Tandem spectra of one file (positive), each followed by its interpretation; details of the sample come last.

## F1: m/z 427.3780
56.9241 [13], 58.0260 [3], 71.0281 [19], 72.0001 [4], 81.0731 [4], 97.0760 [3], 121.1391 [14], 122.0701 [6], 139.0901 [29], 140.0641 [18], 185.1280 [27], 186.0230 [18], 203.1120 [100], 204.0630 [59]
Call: Composition C26H51O4+; not identified further. A better scan would help confirm this. Much of the strong signal is not assigned to this ion. It comes off at 2652 s.

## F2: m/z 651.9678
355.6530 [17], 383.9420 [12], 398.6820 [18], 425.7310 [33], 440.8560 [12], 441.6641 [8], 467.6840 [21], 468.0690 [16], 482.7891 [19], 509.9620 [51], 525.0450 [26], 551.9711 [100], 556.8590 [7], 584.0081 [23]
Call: Likely inorganic or metal-containing ion. Estimated probability 0.65. It comes off at 2652 s.

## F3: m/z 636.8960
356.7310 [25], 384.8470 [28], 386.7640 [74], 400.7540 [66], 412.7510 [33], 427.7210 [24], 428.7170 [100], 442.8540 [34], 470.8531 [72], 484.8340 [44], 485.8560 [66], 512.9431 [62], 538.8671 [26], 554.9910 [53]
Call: Likely inorganic or metal-containing ion. Estimated probability 0.65. It comes off at 2652 s.

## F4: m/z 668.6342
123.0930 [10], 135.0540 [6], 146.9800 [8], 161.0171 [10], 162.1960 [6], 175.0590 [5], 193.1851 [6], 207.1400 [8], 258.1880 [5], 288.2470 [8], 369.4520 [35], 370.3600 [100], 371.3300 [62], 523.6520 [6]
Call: Best ion formula, uncertain: C45H82NO2+. It comes off at 2652 s.

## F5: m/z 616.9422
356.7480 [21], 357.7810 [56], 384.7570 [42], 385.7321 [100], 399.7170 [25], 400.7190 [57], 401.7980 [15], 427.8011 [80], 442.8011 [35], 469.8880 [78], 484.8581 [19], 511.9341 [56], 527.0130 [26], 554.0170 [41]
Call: Likely inorganic or metal-containing ion. Estimated probability 0.65. It comes off at 2652 s.

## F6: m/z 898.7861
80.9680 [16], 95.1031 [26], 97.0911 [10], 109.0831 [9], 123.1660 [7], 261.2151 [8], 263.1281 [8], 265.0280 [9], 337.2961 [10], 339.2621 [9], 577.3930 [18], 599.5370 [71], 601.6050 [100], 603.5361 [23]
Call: Composition C57H104NO6+; not identified further. It comes off at 2652 s.

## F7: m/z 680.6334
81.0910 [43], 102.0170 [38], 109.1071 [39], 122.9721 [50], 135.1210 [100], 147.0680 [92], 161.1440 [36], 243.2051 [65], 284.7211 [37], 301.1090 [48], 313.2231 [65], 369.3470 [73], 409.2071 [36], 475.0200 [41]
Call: Best ion formula, uncertain: C46H82NO2+. Much of the strong signal is not assigned to this ion. It comes off at 2652 s.

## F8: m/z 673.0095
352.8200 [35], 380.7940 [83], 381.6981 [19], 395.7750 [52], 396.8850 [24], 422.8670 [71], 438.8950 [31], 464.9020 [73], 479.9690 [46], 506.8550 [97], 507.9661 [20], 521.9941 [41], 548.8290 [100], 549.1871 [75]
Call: Likely inorganic or metal-containing ion. Estimated probability 0.65. It comes off at 2653 s.

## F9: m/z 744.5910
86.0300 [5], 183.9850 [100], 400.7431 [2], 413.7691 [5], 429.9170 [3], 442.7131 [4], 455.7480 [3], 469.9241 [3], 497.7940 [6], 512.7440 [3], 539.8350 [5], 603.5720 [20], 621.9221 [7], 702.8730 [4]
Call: Best ion formula, uncertain: C42H83NO7P+. Much of the strong signal is not assigned to this ion. It comes off at 2653 s.

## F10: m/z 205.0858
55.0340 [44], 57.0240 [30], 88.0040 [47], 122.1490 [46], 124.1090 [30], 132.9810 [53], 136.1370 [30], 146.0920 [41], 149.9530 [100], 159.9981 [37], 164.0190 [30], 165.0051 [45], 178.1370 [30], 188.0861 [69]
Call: Unassigned. It comes off at 2653 s.

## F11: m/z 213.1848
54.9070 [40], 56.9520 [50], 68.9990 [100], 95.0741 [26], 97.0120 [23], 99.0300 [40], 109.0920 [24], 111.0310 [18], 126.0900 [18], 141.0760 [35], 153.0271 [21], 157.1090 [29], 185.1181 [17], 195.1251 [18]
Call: Best ion formula, uncertain: C13H25O2+. Much of the strong signal is not assigned to this ion. It comes off at 2653 s.

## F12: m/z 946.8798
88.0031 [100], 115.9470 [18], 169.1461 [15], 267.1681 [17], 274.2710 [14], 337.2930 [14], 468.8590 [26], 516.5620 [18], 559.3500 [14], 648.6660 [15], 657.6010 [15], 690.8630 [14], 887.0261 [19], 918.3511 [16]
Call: Best ion formula, uncertain: C60H116NO6+. It comes off at 2653 s.

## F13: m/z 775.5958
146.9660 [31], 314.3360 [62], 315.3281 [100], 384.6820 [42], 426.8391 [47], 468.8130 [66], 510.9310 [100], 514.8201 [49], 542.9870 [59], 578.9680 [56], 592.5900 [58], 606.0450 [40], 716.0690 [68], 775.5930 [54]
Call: Best ion formula, uncertain: C42H84N2O8P+. Much of the strong signal is not assigned to this ion. It comes off at 2653 s.

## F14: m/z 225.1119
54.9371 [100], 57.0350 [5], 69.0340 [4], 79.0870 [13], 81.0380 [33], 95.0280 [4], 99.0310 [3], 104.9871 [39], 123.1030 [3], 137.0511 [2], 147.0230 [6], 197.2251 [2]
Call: Composition C12H17O4+; not identified further. A better scan would help confirm this. Much of the strong signal is not assigned to this ion. It comes off at 2653 s.

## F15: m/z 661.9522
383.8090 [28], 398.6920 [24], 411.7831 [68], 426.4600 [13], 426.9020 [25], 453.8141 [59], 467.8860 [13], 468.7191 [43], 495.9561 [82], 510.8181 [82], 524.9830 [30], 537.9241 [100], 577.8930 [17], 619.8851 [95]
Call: Likely inorganic or metal-containing ion. Estimated probability 0.65. It comes off at 2653 s.

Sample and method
Sample origin: Homo sapiens
Mass spectrometer: Orbitrap Eclipse
Method: MS/MS in quadrupole linear ion trap
Material: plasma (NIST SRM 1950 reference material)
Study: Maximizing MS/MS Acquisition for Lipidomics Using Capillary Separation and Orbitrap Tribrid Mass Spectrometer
Tags: lipidomics, nanoLC, tribrid instrument
MassIVE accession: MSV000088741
